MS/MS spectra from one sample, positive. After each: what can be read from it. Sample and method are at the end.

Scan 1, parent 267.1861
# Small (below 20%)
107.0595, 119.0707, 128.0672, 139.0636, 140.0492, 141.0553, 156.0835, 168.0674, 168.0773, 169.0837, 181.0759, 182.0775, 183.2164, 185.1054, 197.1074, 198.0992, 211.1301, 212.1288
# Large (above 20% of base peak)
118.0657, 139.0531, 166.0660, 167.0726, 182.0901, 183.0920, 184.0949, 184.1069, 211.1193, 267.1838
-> Likely formula C18H22N2 ([M+H]+, ion C18H23N2+). This scan alone may not settle the call. RT 51 s. Collision energy 20.
Peaks: 107.0595 C6H7N2+ | 118.0657 C8H8N+ | 140.0492 C10H6N+ | 166.0660 C12H8N+ | 167.0726 C12H9N+• | 181.0759 C12H9N2+ | 183.0920 C12H11N2+ | 197.1074 C13H13N2+ | 267.1838 C18H23N2+ (precursor)

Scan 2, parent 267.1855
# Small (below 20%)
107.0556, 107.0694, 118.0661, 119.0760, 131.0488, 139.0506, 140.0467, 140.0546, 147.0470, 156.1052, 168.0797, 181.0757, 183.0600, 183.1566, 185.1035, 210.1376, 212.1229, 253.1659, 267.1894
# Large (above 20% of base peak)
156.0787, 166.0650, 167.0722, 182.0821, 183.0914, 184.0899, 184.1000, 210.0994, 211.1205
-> Likely formula C18H22N2 ([M+H]+, ion C18H23N2+). This scan alone may not settle the call. RT 50 s. Collision energy 20.
Peaks: 166.0650 C12H8N+ | 167.0722 C12H9N+• | 183.0914 C12H11N2+ | 184.1000 C12H12N2+•

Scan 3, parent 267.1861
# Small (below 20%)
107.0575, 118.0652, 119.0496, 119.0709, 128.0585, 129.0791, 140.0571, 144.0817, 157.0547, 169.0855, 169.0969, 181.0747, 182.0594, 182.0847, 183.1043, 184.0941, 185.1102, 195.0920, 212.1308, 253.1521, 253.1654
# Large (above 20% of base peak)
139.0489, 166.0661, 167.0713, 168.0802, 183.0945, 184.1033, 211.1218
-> Likely formula C18H22N2 ([M+H]+, ion C18H23N2+). This scan alone may not settle the call. RT 53 s. Collision energy 20.
Peaks: 166.0661 C12H8N+ | 168.0802 C12H10N+ | 182.0847 C12H10N2+• | 183.1043 C13H13N+• | 211.1218 C14H15N2+

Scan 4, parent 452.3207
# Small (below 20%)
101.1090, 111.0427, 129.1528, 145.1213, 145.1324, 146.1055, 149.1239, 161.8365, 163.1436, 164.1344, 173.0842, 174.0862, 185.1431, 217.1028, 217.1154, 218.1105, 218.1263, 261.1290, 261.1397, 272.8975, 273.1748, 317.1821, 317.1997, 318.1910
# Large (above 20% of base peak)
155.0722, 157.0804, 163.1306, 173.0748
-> Ion formula probably C22H46NO8+. Some main peaks are unassigned, so the spectrum may be mixed. RT 57 s. Collision energy 20.

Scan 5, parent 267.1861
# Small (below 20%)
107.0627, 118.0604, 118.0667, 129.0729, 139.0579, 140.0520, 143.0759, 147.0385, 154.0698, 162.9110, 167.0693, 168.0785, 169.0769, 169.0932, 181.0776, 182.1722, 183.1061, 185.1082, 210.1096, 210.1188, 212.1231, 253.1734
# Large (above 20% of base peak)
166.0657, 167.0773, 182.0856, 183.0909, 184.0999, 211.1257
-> Likely formula C18H22N2 ([M+H]+, ion C18H23N2+). This scan alone may not settle the call. RT 51 s. Collision energy 20.
Peaks: 166.0657 C12H8N+ | 169.0769 C11H9N2+ | 183.0909 C12H11N2+ | 184.0999 C12H12N2+• | 185.1082 C12H13N2+

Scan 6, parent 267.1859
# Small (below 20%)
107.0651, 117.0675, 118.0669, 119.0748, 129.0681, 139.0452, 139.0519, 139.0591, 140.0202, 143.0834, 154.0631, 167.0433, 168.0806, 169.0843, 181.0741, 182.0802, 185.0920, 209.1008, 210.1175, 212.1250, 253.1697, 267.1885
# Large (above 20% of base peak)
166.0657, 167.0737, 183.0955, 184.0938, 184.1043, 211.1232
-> Composition C18H23N2+; not identified further. This scan alone may not settle the call. Some main peaks are unassigned, so the spectrum may be mixed. RT 50 s. Collision energy 20.

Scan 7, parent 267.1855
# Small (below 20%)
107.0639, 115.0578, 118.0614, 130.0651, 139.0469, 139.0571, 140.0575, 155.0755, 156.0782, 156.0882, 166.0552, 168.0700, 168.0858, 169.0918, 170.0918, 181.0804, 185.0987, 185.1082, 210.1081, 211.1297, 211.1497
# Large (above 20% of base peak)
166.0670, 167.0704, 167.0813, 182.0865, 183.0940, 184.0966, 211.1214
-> Composition C18H23N2+; not identified further. This scan alone may not settle the call. Some main peaks are unassigned, so the spectrum may be mixed. RT 50 s. Collision energy 20.

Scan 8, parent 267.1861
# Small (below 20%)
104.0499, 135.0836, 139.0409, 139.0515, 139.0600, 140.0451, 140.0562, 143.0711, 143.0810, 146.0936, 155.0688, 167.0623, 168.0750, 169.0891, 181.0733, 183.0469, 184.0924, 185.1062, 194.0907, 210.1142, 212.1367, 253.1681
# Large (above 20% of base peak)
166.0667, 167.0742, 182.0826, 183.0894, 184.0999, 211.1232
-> Ion formula probably C18H23N2+. This scan alone may not settle the call. RT 52 s. Collision energy 20.

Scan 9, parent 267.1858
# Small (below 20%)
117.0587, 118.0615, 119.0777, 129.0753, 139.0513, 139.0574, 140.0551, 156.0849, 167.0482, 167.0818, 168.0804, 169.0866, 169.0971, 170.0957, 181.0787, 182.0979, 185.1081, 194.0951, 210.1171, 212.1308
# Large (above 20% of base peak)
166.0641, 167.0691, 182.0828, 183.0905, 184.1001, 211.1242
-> Composition C18H23N2+; not identified further. This scan alone may not settle the call. RT 49 s. Collision energy 20.

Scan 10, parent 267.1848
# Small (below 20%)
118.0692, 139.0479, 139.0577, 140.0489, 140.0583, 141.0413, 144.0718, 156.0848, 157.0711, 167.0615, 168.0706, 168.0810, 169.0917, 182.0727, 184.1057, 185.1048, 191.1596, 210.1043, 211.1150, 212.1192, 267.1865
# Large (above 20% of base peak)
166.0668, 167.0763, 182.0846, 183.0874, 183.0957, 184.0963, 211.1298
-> Ion formula probably C18H23N2+. This scan alone may not settle the call. Some main peaks are unassigned, so the spectrum may be mixed. RT 52 s. Collision energy 20.

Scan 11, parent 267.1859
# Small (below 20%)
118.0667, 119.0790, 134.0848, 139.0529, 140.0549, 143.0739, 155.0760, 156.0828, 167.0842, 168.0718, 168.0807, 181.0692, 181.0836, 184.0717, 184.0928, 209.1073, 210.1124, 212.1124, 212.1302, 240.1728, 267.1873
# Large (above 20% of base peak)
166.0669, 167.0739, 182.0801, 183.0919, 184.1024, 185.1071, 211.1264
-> Composition C18H23N2+; not identified further. This scan alone may not settle the call. Some main peaks are unassigned, so the spectrum may be mixed. RT 50 s. Collision energy 20.

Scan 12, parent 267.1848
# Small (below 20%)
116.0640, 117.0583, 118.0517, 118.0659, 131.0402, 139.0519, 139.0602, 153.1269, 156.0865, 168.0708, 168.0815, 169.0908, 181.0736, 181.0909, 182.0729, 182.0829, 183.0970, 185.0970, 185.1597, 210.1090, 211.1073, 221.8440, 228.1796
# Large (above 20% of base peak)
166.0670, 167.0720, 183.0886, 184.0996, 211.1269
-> Ion formula probably C18H23N2+. This scan alone may not settle the call. Some main peaks are unassigned, so the spectrum may be mixed. RT 52 s. Collision energy 20.

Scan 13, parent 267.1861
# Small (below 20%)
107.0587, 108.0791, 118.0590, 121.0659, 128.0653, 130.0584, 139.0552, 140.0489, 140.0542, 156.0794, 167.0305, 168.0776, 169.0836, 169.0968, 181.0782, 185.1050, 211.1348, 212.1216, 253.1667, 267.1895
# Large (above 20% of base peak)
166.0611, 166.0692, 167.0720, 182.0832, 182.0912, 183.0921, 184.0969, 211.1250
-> Composition C18H23N2+; not identified further. This scan alone may not settle the call. RT 51 s. Collision energy 20.

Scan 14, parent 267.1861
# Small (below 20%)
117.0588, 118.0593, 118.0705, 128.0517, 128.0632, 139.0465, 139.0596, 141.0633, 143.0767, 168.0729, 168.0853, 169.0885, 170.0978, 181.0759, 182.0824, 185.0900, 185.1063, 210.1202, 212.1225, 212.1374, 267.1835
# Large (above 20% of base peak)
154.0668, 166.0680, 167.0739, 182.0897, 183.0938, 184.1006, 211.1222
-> Ion formula probably C18H23N2+. This scan alone may not settle the call. Some main peaks are unassigned, so the spectrum may be mixed. RT 51 s. Collision energy 20.

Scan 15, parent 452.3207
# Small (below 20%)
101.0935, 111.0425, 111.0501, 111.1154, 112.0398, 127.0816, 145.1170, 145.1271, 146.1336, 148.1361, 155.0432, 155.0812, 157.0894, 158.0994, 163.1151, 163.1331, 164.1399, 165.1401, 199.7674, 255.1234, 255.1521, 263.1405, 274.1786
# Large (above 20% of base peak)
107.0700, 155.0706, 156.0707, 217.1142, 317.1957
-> Likely formula C22H42O8 ([M+NH4]+, ion C22H46NO8+). Some main peaks are unassigned, so the spectrum may be mixed. RT 57 s. Collision energy 20.

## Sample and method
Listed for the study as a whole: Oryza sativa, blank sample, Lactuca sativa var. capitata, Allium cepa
Acquired on: Waters Xevo G2 Q-Tof
Run details: organism: Momordica charantia var. pavel; growth med: soil (promix and vermiculite); cultivar: Shimasanngo
Dataset: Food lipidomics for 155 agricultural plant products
